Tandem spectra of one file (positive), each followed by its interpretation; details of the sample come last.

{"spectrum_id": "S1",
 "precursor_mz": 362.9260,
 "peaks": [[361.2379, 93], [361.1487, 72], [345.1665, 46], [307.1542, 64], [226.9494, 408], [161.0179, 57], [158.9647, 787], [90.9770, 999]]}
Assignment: Reads as inorganic or metal-containing ion. Retention time: 11.4 min.

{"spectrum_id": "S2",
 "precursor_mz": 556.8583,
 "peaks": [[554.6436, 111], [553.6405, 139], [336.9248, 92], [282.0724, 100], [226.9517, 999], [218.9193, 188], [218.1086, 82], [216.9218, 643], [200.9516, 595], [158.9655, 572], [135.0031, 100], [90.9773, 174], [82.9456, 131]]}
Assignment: Reads as inorganic or metal-containing ion. Retention time: 12.1 min.

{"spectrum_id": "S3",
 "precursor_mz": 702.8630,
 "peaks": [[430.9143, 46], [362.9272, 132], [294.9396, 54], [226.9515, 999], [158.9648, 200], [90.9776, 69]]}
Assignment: Likely salt cluster ion: C7H14O21P2Na9+. This scan alone may not settle the call. Retention time: 12.2 min.

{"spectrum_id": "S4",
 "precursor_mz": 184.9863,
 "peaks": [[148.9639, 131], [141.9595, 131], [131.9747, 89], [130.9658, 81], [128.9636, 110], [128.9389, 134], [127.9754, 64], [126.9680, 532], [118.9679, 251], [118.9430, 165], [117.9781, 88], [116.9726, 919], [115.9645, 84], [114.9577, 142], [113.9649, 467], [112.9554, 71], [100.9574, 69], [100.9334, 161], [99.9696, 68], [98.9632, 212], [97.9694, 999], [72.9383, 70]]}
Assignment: Reads as inorganic or metal-containing ion. Retention time: 12.3 min.

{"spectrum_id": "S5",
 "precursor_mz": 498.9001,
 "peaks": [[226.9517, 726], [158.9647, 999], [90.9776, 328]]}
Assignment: Reads as inorganic or metal-containing ion. Retention time: 11.8 min.

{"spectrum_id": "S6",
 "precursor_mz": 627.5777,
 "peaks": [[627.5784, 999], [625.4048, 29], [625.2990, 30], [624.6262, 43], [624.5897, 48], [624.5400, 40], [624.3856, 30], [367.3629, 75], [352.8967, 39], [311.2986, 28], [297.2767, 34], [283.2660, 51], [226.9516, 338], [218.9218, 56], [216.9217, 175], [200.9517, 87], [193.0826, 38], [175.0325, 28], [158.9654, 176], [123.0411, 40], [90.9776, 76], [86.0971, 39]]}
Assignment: Reads as inorganic or metal-containing ion. Retention time: 11.3 min.

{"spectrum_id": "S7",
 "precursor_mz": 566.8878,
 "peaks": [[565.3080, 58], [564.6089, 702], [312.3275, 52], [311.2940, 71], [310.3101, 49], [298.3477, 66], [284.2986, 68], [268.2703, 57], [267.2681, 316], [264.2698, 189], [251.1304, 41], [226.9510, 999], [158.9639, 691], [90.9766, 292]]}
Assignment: Reads as inorganic or metal-containing ion. Retention time: 11.3 min.

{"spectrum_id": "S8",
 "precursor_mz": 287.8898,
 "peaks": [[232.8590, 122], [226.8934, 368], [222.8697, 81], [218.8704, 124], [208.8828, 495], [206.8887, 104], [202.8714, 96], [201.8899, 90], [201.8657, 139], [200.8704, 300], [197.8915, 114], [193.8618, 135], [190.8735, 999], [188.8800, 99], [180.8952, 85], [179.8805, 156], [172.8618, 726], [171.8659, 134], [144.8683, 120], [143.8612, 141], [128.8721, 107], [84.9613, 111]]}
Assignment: Reads as inorganic or metal-containing ion. Retention time: 12.4 min.

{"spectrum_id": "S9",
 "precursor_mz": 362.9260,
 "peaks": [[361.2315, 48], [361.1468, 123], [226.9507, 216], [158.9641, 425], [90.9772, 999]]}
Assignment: Reads as inorganic or metal-containing ion. Retention time: 11.8 min.

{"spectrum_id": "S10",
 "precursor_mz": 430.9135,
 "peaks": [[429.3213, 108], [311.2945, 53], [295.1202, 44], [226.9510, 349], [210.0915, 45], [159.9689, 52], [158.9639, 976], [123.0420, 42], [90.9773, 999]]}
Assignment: Reads as inorganic or metal-containing ion. Retention time: 11.8 min.

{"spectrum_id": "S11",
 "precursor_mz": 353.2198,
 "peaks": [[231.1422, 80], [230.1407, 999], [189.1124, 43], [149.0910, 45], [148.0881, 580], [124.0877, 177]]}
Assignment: Likely magnesium adduct ion: MgC13H35N3O4S+. This scan alone may not settle the call. Retention time: 12.2 min.

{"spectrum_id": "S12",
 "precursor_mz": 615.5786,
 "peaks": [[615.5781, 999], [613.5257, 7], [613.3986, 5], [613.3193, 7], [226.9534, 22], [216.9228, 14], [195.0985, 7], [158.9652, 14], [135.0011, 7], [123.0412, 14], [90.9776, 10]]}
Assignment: Reads as inorganic or metal-containing ion. Retention time: 11.7 min.

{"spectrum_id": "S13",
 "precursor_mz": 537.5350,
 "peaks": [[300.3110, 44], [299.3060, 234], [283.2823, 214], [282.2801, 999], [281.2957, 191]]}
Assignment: [M+H]+ of C34H68N2O2; a weak lead is N-[2-(hexadecanoylamino)ethyl]hexadecanamide, CCCCCCCCCCCCCCCC(=O)NCCNC(=O)CCCCCCCCCCCCCCC or something close to it. Retention time: 11.4 min.
Annotated peaks: 299.3060: C18H39N2O+; 282.2801: C18H36NO+; 281.2957: C18H37N2+
Structure candidates for C34H68N2O2 [M+H]+, most likely first: N-[2-(hexadecanoylamino)ethyl]hexadecanamide, CCCCCCCCCCCCCCCC(=O)NCCNC(=O)CCCCCCCCCCCCCCC: 0.68; none of these: 0.32

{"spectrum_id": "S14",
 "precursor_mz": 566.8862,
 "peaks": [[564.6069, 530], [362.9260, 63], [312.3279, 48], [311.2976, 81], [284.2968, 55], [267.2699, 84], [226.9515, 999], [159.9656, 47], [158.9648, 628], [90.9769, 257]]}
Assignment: Reads as inorganic or metal-containing ion. Retention time: 11.8 min.

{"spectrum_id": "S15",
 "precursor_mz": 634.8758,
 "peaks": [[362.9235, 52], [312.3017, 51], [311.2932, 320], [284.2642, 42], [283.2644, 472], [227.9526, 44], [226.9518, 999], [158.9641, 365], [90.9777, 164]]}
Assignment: Reads as inorganic or metal-containing ion. Retention time: 11.8 min.

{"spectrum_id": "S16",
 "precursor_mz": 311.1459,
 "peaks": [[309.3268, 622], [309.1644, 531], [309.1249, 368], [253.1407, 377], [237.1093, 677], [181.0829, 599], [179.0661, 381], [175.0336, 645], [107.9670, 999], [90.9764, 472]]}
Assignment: Tentative composition C14H24NaO6+. This scan alone may not settle the call. Much of the strong signal is not assigned to this ion. Retention time: 11.5 min.

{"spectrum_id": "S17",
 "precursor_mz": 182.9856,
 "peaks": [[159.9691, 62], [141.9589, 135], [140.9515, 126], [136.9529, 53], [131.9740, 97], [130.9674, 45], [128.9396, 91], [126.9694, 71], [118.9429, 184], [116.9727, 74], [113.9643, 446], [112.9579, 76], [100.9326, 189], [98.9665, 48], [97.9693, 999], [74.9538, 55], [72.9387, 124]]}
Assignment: Reads as inorganic or metal-containing ion. Retention time: 12.3 min.

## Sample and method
Organism: Mus musculus
Acquired on: maXis
Treatment: Salmonella infection
Method: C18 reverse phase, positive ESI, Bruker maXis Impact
Health: unhealthy (Salmonella infected)
Extract: 50% methanol
Sex: female
Time: day 15
Material: feces
Title: SEED - Mouse Fecal Samples
Accession: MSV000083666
